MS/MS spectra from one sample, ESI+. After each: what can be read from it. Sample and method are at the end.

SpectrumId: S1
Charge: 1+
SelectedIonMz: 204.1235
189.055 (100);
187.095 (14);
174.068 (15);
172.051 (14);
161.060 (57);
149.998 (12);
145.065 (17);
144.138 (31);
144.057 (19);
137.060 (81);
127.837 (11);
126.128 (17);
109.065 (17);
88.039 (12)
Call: Ion formula probably C9H18NO4+. It comes off at 162 s.

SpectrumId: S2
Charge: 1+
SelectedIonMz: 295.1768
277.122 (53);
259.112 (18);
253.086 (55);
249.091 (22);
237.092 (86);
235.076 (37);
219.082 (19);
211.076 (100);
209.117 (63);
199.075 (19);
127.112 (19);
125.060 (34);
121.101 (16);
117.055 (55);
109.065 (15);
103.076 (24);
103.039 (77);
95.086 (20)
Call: Fragments with one fitting formula: 127.112 C8H15O+, 121.101 C9H13+, 117.055 C5H9O3+, 109.065 C7H9O+, 103.076 C5H11O2+, 103.039 C4H7O3+, 95.086 C7H11+. It comes off at 168 s.

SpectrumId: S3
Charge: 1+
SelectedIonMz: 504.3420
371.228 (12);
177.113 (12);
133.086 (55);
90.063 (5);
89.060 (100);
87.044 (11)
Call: Fragments with one fitting formula: 89.060 C4H9O2+, 87.044 C4H7O2+. Often a marker: 89.060 (polyethylene glycol unit); isomers are possible. Candidate ion formulas, none certain: C24H52NNaO6P+, score 0.15. It comes off at 183 s.

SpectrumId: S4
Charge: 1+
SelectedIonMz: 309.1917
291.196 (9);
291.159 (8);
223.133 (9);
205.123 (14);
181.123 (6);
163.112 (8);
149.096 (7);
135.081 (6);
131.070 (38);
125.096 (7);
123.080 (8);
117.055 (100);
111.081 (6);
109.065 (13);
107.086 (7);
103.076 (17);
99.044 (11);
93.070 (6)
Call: Candidate ion formulas, none certain: C14H29O7+, score 0.75. Top candidate: [M+H]+ of C14H28O7. If C14H29O7+: fragments: 223.133 C13H19O3+, 205.123 C13H17O2+, 181.123 C11H17O2+, 163.112 C11H15O+, 149.096 C10H13O+, 135.081 C9H11O+, 131.070 C6H11O3+, 125.096 C8H13O+, 123.080 C8H11O+, 117.055 C5H9O3+, 111.081 C7H11O+, 109.065 C7H9O+, 107.086 C8H11+, 103.076 C5H11O2+, 99.044 C5H7O2+, 93.070 C7H9+. It comes off at 183 s.

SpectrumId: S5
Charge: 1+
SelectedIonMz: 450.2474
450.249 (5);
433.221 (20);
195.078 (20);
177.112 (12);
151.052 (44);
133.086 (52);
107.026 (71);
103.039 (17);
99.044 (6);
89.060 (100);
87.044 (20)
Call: [M+NH4]+ of C18H37ClO9, probably OCCOCCOCCOCCOCCOCCOCCOCCOCCCl. Likely class: Organooxygen compounds. It comes off at 192 s.
Peak formulas, by exact mass: 450.249: C18H41ClNO9+ (precursor); 433.221: C18H38ClO9+ (loss of NH3); 195.078: C8H16ClO3+; 177.112: C8H17O4+; 151.052: C6H12ClO2+; 107.026: C4H8ClO+; 103.039: C4H7O3+; 99.044: C5H7O2+; 89.060: C4H9O2+; 87.044: C4H7O2+
Chance of each structure for C18H37ClO9 [M+NH4]+: 0.76 OCCOCCOCCOCCOCCOCCOCCOCCOCCCl; 0.24 none of these

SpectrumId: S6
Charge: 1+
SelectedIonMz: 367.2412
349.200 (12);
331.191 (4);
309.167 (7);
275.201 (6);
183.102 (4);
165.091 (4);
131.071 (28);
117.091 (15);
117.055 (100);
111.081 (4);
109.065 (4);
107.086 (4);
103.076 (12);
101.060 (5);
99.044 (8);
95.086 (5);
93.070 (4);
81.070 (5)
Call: Fragments with one fitting formula: 131.071 C6H11O3+, 117.091 C6H13O2+, 117.055 C5H9O3+, 103.076 C5H11O2+, 99.044 C5H7O2+, 81.070 C6H9+. It comes off at 209 s.

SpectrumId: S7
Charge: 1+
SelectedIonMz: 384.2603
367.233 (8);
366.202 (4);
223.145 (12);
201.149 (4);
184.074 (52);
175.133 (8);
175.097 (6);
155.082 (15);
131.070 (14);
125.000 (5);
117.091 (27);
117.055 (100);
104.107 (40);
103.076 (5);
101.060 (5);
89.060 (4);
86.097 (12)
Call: Fragments with one fitting formula: 155.082 C7H11N2O2+, 131.070 C6H11O3+, 117.091 C6H13O2+, 117.055 C5H9O3+, 104.107 C5H14NO+, 103.076 C5H11O2+, 101.060 C5H9O2+, 86.097 C5H12N+. Often a marker: 104.107 (choline); isomers are possible. It comes off at 210 s.

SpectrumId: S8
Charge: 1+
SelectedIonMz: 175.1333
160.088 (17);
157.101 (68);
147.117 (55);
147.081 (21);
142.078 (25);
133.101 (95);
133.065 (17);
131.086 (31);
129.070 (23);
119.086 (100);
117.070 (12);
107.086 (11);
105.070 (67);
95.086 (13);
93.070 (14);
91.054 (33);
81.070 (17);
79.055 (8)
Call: C9H19O3+; most likely C9H18O3 as [M+H]+. No structure assigned. It comes off at 212 s.

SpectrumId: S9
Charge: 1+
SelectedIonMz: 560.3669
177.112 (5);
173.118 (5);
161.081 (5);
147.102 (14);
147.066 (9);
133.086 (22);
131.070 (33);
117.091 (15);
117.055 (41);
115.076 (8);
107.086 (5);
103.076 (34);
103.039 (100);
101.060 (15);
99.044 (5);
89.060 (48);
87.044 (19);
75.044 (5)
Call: Ion formula probably C25H54NO12+. It comes off at 224 s.
Peak formulas, by exact mass: 177.112: C8H17O4+; 173.118: C9H17O3+; 161.081: C7H13O4+; 147.102: C7H15O3+; 147.066: C6H11O4+; 131.070: C6H11O3+; 117.091: C6H13O2+; 117.055: C5H9O3+; 115.076: C6H11O2+; 107.086: C8H11+; 103.076: C5H11O2+; 103.039: C4H7O3+; 101.060: C5H9O2+; 99.044: C5H7O2+; 89.060: C4H9O2+; 87.044: C4H7O2+; 75.044: C3H7O2+
Chance of each structure for C25H50O12 [M+NH4]+: 0.19 CCCCOCCOCCOCCOCCOCCOCCOCCOCCOCCOCC(=O)OC; 0.18 COCCOCCOCCOCCOCCOCCOCCOCCOCCOCC(=O)OC(C)(C)C; 0.63 none of these

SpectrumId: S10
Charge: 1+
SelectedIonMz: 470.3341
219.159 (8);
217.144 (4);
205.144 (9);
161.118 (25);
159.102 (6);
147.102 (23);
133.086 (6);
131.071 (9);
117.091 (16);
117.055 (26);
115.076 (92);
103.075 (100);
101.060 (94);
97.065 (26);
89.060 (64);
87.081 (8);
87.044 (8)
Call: Fragments with one fitting formula: 161.118 C8H17O3+, 159.102 C8H15O3+, 147.102 C7H15O3+, 131.071 C6H11O3+, 117.091 C6H13O2+, 117.055 C5H9O3+, 115.076 C6H11O2+, 103.075 C5H11O2+, 101.060 C5H9O2+, 97.065 C6H9O+, 89.060 C4H9O2+, 87.081 C5H11O+, 87.044 C4H7O2+. Often a marker: 89.060 (polyethylene glycol unit); isomers are possible. It comes off at 230 s.

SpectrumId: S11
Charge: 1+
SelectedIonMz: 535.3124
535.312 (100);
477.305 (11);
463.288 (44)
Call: Ion formula probably C24H48NaO11+. Another ion of the same compound would help confirm this. It comes off at 232 s.
Peak formulas, by exact mass: 535.312: C24H48NaO11+ (precursor); 463.288: C21H44NaO9+ (loss of C3H4O2)

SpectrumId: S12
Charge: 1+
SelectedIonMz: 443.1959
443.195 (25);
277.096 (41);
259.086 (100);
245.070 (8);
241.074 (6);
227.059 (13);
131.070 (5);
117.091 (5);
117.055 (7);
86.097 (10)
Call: Fragments with one fitting formula: 131.070 C6H11O3+, 117.091 C6H13O2+, 117.055 C5H9O3+, 86.097 C5H12N+. It comes off at 236 s.

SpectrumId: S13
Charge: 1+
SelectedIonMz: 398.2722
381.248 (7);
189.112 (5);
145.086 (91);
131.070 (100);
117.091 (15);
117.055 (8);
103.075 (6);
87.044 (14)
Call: Candidate ion formulas, none certain: C22H40NO3S+, score 0.63. Top candidate: [M+H]+ of C22H39NO3S. If C22H40NO3S+: fragments: 145.086 C7H13O3+, 131.070 C6H11O3+, 117.091 C6H13O2+, 117.055 C5H9O3+, 103.075 C5H11O2+, 87.044 C4H7O2+. It comes off at 236 s.

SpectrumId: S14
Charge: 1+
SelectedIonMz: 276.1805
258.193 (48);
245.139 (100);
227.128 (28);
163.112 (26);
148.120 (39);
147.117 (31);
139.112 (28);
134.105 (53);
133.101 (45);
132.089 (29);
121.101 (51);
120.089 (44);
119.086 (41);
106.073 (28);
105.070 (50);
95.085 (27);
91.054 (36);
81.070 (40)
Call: Ion formula probably C13H26NO5+. Another ion of the same compound would help confirm this. It comes off at 239 s.
Peak formulas, by exact mass: 245.139: C12H21O5+ (loss of CH5N); 227.128: C12H19O4+ (loss of CH7NO); 163.112: C11H15O+; 147.117: C11H15+; 139.112: C9H15O+; 121.101: C9H13+; 119.086: C9H11+; 105.070: C8H9+; 95.085: C7H11+; 91.054: C7H7+; 81.070: C6H9+

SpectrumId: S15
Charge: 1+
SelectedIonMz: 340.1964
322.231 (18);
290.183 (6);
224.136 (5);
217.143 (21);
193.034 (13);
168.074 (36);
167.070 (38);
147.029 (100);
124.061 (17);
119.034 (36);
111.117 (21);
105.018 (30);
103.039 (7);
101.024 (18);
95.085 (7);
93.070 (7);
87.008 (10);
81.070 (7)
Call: Fragments with one fitting formula: 119.034 C4H7O4+, 111.117 C8H15+, 105.018 C3H5O4+, 103.039 C4H7O3+, 101.024 C4H5O3+, 95.085 C7H11+, 93.070 C7H9+, 87.008 C3H3O3+, 81.070 C6H9+. It comes off at 241 s.

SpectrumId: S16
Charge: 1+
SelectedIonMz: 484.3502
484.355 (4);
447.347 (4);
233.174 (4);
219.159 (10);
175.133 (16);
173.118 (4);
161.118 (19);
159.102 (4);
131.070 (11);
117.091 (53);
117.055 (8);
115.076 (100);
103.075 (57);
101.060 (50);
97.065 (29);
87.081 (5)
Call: C23H50NO9+; most likely C23H46O9 as [M+NH4]+. No structure assigned. It comes off at 247 s.
Peak formulas, by exact mass: 233.174: C12H25O4+; 219.159: C11H23O4+; 175.133: C9H19O3+; 173.118: C9H17O3+; 161.118: C8H17O3+; 159.102: C8H15O3+; 131.070: C6H11O3+; 117.091: C6H13O2+; 117.055: C5H9O3+; 115.076: C6H11O2+; 103.075: C5H11O2+; 101.060: C5H9O2+; 97.065: C6H9O+; 87.081: C5H11O+

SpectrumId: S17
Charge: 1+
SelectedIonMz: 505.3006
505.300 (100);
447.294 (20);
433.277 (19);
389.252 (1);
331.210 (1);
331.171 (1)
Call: Ion formula probably C23H46NaO10+. Another ion of the same compound would help confirm this. It comes off at 249 s.
Peak formulas, by exact mass: 505.300: C23H46NaO10+ (precursor); 433.277: C20H42NaO8+ (loss of C3H4O2); 389.252: C18H38NaO7+; 331.210: C15H32NaO6+

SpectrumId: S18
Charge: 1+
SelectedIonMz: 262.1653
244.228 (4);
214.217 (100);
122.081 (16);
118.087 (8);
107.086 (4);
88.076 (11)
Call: Fragments with one fitting formula: 122.081 C4H12NO3+, 118.087 C5H12NO2+, 88.076 C4H10NO+. It comes off at 250 s.

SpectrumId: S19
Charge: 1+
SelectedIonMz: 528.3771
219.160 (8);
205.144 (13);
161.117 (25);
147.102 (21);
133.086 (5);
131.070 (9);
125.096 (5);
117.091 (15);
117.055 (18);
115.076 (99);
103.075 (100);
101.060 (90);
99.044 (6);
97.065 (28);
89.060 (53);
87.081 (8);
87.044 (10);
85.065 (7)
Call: Fragments with one fitting formula: 161.117 C8H17O3+, 147.102 C7H15O3+, 117.091 C6H13O2+, 117.055 C5H9O3+, 115.076 C6H11O2+, 103.075 C5H11O2+, 101.060 C5H9O2+, 99.044 C5H7O2+, 97.065 C6H9O+, 89.060 C4H9O2+, 87.081 C5H11O+, 87.044 C4H7O2+, 85.065 C5H9O+. Often a marker: 89.060 (polyethylene glycol unit); isomers are possible. It comes off at 250 s.

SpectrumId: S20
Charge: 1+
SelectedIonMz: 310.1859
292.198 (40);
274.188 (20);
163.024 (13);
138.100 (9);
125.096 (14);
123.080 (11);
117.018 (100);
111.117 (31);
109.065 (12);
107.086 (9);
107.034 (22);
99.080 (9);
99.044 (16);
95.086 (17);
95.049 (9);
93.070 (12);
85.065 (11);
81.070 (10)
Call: Fragments with one fitting formula: 111.117 C8H15+, 109.065 C7H9O+, 107.086 C8H11+, 107.034 C3H7O4+, 99.080 C6H11O+, 99.044 C5H7O2+, 95.086 C7H11+, 95.049 C6H7O+, 93.070 C7H9+, 85.065 C5H9O+, 81.070 C6H9+. It comes off at 252 s.

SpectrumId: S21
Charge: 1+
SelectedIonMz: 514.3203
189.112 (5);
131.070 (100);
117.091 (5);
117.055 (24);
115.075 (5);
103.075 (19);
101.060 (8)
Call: C23H48NO11+; most likely C23H44O11 as [M+NH4]+. No structure assigned. It comes off at 253 s.
Peak formulas, by exact mass: 189.112: C9H17O4+; 131.070: C6H11O3+; 117.091: C6H13O2+; 117.055: C5H9O3+; 115.075: C6H11O2+; 103.075: C5H11O2+; 101.060: C5H9O2+

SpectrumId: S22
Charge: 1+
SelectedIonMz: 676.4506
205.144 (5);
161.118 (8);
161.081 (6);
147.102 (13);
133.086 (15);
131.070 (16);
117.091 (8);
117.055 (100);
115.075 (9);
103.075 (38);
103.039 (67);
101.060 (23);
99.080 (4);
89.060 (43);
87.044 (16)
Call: Fragments with one fitting formula: 161.118 C8H17O3+, 161.081 C7H13O4+, 147.102 C7H15O3+, 131.070 C6H11O3+, 117.091 C6H13O2+, 117.055 C5H9O3+, 115.075 C6H11O2+, 103.075 C5H11O2+, 103.039 C4H7O3+, 101.060 C5H9O2+, 89.060 C4H9O2+, 87.044 C4H7O2+. Often a marker: 89.060 (polyethylene glycol unit); isomers are possible. It comes off at 253 s.

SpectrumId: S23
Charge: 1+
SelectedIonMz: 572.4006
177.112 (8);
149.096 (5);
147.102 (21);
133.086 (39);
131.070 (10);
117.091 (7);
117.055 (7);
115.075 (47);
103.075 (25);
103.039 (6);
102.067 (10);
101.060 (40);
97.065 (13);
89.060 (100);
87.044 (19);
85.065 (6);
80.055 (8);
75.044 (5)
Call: Ion formula probably C27H58NO11+. This spectrum alone may not be enough to confirm it. It comes off at 253 s.
Peak formulas, by exact mass: 177.112: C8H17O4+; 149.096: C10H13O+; 147.102: C7H15O3+; 131.070: C6H11O3+; 117.091: C6H13O2+; 117.055: C5H9O3+; 115.075: C6H11O2+; 103.075: C5H11O2+; 103.039: C4H7O3+; 101.060: C5H9O2+; 97.065: C6H9O+; 89.060: C4H9O2+; 87.044: C4H7O2+; 85.065: C5H9O+; 75.044: C3H7O2+
Chance of each structure for C27H54O11 [M+NH4]+: 0.06 CC(O)COC(C)COC(C)COC(C)COC(C)COC(C)COC(C)COC(C)COC(C)C(=O)O (in silico); 0.03 CC(O)COC(C)COC(C)COC(C)COC(C)COC(C)COC(C)COC(C)COCCC(=O)O; 0.03 CC(O)COC(C)COC(C)COC(C)C(=O)OC(C)COC(C)COC(C)COC(C)COC(C)CO; 0.88 none of these

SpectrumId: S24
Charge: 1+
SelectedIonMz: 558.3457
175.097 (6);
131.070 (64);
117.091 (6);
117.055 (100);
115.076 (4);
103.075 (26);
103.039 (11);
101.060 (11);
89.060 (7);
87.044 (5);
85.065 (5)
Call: Fragments with one fitting formula: 131.070 C6H11O3+, 117.091 C6H13O2+, 117.055 C5H9O3+, 103.075 C5H11O2+, 103.039 C4H7O3+, 101.060 C5H9O2+, 89.060 C4H9O2+. Candidate ion formulas, none certain: C32H48NO7+, score 0.23; C29H52NO7S+, score 0.09. It comes off at 255 s.

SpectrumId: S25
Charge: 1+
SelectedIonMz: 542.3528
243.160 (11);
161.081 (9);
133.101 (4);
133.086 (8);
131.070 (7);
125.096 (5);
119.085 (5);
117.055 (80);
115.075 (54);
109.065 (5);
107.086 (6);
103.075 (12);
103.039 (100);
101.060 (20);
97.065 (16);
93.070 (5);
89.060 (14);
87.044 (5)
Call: C25H52NO11+; most likely C25H48O11 as [M+NH4]+. No structure assigned. This scan alone may not settle the call. It comes off at 257 s.
Peak formulas, by exact mass: 243.160: C13H23O4+; 161.081: C7H13O4+; 131.070: C6H11O3+; 125.096: C8H13O+; 119.085: C9H11+; 117.055: C5H9O3+; 115.075: C6H11O2+; 109.065: C7H9O+; 107.086: C8H11+; 103.075: C5H11O2+; 103.039: C4H7O3+; 101.060: C5H9O2+; 97.065: C6H9O+; 93.070: C7H9+; 89.060: C4H9O2+; 87.044: C4H7O2+
Chance of each structure for C25H48O11 [M+NH4]+: 0.13 O=C(O)CCCCCCCCCC(=O)OCCOCCOCCOCCOCCOCCOCCO (in silico); 0.87 none of these

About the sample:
Study organism: Homo sapiens
Acquired on: Q Exactive
Preparation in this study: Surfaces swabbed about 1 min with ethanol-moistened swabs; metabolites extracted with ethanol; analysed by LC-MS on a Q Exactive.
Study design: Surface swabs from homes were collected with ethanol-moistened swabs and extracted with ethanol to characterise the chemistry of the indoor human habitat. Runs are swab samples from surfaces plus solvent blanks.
Sample: setting: house; extract: ethanol; material: surface swab
Dataset: Homechem LCMS data
